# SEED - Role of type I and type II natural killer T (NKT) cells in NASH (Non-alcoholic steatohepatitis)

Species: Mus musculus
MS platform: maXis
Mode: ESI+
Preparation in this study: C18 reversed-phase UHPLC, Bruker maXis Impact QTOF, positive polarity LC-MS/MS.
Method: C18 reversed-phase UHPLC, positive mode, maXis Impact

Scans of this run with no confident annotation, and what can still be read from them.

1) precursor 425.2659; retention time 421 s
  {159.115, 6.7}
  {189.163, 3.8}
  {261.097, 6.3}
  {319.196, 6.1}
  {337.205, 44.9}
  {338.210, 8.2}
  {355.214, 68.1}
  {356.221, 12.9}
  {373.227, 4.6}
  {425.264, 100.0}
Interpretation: Tentative composition C25H38NaO4+. This scan alone may not settle the call. Some main peaks are unassigned, so the spectrum may be mixed.

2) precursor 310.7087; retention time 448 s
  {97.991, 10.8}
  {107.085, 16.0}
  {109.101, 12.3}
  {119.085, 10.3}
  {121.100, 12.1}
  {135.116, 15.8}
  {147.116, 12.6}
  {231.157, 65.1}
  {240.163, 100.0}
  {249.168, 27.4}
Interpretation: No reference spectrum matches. No formula scored well. Fragments with one fitting formula: 109.101 C8H13+.

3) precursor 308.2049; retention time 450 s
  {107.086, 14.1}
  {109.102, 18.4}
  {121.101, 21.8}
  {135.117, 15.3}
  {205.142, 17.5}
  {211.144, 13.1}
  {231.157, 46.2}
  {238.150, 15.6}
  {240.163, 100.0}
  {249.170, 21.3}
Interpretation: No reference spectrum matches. No formula scored well. Fragments with one fitting formula: 135.117 C10H15+, 109.102 C8H13+, 107.086 C8H11+.

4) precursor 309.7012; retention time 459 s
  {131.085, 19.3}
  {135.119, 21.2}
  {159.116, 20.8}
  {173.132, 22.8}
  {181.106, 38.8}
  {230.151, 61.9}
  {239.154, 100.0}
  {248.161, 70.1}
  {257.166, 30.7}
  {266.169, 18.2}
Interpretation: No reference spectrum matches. No formula scored well.

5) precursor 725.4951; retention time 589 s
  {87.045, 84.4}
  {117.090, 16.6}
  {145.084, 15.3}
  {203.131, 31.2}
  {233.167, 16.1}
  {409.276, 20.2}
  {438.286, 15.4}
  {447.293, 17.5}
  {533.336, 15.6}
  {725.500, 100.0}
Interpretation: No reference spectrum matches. No formula scored well. Fragments with one fitting formula: 87.045 C4H7O2+.

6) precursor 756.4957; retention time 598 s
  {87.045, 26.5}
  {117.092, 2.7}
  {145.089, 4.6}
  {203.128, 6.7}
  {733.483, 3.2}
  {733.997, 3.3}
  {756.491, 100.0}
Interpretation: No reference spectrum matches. No formula scored well. Fragments with one fitting formula: 117.092 C6H13O2+, 87.045 C4H7O2+.

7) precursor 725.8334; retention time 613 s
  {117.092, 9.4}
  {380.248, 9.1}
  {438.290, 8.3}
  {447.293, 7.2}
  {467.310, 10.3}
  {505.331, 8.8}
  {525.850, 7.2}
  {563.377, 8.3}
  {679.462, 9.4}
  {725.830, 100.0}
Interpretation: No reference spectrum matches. No formula scored well. Fragments with one fitting formula: 117.092 C6H13O2+.

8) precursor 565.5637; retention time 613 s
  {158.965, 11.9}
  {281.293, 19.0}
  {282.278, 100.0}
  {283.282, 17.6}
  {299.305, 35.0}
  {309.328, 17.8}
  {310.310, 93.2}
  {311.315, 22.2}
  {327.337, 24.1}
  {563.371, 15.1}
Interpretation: [M+H]+ of C36H72N2O2; probably N-[2-(hexadecanoylamino)ethyl]octadecanamide, CCCCCCCCCCCCCCCCCC(=O)NCCNC(=O)CCCCCCCCCCCCCCC or a near isomer. Likely class: Fatty Acyls. Estimated probability 0.73.
Chance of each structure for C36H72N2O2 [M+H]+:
  0.73 N-[2-(hexadecanoylamino)ethyl]octadecanamide, CCCCCCCCCCCCCCCCCC(=O)NCCNC(=O)CCCCCCCCCCCCCCC
  0.27 not listed
Peak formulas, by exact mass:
  281.293 C18H37N2+
  282.278 C18H36NO+
  299.305 C18H39N2O+
  309.328 C20H41N2+
  310.310 C20H40NO+
  327.337 C20H43N2O+

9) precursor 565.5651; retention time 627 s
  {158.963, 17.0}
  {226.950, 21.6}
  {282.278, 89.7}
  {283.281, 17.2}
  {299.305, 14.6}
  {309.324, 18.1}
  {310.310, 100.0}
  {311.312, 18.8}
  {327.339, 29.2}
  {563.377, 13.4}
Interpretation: [M+H]+ of C36H72N2O2; probably N-[2-(hexadecanoylamino)ethyl]octadecanamide, CCCCCCCCCCCCCCCCCC(=O)NCCNC(=O)CCCCCCCCCCCCCCC or a near isomer. Estimated probability 0.72.
Chance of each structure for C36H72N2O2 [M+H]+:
  0.72 N-[2-(hexadecanoylamino)ethyl]octadecanamide, CCCCCCCCCCCCCCCCCC(=O)NCCNC(=O)CCCCCCCCCCCCCCC
  0.28 not listed
Peak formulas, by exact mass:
  282.278 C18H36NO+
  299.305 C18H39N2O+
  309.324 C20H41N2+
  310.310 C20H40NO+
  327.339 C20H43N2O+

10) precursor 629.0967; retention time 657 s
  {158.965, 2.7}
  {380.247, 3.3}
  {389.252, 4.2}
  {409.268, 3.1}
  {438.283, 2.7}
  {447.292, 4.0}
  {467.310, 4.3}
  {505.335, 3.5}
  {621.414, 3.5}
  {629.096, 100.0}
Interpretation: Likely inorganic or metal-containing ion. This scan alone may not settle the call. Estimated probability 0.69.

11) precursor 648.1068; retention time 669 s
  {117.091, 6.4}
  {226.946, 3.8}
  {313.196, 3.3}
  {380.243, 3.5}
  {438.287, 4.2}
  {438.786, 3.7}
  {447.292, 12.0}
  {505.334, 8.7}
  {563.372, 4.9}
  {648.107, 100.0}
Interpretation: Likely inorganic or metal-containing ion. This scan alone may not settle the call. Estimated probability 0.75.

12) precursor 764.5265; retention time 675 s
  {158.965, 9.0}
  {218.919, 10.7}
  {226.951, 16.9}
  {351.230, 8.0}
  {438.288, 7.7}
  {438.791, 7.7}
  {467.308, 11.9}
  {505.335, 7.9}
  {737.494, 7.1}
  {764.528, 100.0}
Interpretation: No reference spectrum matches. No formula scored well.

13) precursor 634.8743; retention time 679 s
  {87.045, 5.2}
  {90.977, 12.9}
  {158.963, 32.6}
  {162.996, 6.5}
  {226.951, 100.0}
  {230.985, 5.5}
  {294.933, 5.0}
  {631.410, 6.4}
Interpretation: Likely inorganic or metal-containing ion. Estimated probability 0.80.

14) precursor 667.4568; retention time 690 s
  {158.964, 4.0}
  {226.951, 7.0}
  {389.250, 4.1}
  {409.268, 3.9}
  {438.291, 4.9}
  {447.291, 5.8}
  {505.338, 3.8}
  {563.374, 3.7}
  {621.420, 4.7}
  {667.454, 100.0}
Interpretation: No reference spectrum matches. No formula scored well. Neutral losses: C2H6O to 621.420.

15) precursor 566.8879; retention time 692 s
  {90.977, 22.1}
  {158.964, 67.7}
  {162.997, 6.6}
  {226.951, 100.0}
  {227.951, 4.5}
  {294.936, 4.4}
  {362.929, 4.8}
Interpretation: Likely inorganic or metal-containing ion. Estimated probability 0.80.

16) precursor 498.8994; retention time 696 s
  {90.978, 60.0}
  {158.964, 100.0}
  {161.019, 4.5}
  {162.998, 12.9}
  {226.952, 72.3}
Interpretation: Likely salt cluster ion: C7H3O10F6Na6+. Estimated probability 0.96.

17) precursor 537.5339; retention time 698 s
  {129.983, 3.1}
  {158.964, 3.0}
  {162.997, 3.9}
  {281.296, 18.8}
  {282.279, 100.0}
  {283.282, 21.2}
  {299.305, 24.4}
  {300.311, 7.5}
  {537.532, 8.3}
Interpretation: Tentatively N-[2-(hexadecanoylamino)ethyl]hexadecanamide, CCCCCCCCCCCCCCCC(=O)NCCNC(=O)CCCCCCCCCCCCCCC or a related isomer (C34H68N2O2, [M+H]+). Likely class: Fatty Acyls. Estimated probability 0.68.
Chance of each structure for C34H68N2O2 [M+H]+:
  0.68 N-[2-(hexadecanoylamino)ethyl]hexadecanamide, CCCCCCCCCCCCCCCC(=O)NCCNC(=O)CCCCCCCCCCCCCCC
  0.32 not listed
Peak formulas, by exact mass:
  281.296 C18H37N2+
  282.279 C18H36NO+
  299.305 C18H39N2O+
  537.532 C34H69N2O2+ precursor

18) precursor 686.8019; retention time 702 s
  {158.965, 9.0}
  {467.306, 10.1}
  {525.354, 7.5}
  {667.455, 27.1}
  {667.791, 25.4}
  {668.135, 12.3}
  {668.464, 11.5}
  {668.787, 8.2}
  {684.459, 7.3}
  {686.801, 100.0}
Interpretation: Likely inorganic or metal-containing ion. This scan alone may not settle the call. Estimated probability 0.73.

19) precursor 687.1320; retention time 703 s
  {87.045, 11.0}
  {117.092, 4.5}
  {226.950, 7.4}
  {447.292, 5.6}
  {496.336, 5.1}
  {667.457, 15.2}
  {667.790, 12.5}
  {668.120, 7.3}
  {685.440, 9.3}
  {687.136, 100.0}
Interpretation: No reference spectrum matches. No formula scored well. Fragments with one fitting formula: 117.092 C6H13O2+, 87.045 C4H7O2+.

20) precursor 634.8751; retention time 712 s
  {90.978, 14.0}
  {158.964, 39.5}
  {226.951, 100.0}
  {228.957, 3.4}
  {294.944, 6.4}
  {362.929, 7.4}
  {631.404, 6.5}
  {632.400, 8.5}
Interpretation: Likely inorganic or metal-containing ion. Estimated probability 0.80.

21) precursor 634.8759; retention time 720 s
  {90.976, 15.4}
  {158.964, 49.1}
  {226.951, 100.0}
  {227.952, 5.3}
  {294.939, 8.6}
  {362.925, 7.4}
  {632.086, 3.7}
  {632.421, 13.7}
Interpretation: Likely inorganic or metal-containing ion. Estimated probability 0.80.

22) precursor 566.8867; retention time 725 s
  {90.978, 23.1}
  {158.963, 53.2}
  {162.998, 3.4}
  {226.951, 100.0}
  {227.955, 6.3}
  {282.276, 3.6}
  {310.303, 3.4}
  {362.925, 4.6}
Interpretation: Likely inorganic or metal-containing ion. Estimated probability 0.80.

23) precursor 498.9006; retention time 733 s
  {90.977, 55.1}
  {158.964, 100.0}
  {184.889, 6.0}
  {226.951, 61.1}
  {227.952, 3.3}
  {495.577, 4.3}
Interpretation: Likely salt cluster ion: C7H3O10F6Na6+. Estimated probability 0.96.
